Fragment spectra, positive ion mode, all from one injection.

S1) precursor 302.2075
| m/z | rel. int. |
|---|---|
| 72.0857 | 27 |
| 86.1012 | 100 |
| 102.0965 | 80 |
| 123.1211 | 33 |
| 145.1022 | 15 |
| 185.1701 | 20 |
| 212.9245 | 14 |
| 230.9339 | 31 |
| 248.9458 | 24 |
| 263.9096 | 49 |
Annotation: Best ion formula, uncertain: C14H28N3O4+. A better scan would help confirm this. Much of the strong signal is not assigned to this ion. RT = 2.2 min

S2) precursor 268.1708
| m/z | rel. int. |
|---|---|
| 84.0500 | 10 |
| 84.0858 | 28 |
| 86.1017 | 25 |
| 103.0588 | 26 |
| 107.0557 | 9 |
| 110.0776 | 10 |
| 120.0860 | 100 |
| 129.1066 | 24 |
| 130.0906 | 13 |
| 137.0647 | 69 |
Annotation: No formula scored well. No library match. RT = 2.4 min

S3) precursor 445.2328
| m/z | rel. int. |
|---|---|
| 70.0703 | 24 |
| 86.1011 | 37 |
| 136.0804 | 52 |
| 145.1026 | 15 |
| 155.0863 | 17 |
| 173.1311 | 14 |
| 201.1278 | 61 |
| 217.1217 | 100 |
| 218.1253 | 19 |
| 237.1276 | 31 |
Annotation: No formula scored well. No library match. RT = 2.8 min

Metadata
Organism or sample type: Mus musculus
Acquired on: impact
Treatment: Trypanosoma cruzi infection (CL+Luc)
Time: day 7 post-infection
Infection phase: post
Health: Chagas disease (infected)
Extract: 50% methanol
Material: feces
Latitude and longitude as deposited: 32.84 N, 117.26 W
Method: LC-MS C18 positive ESI, maXis Impact
Tags: Chagas, fecal, Trypanosoma cruzi
MassIVE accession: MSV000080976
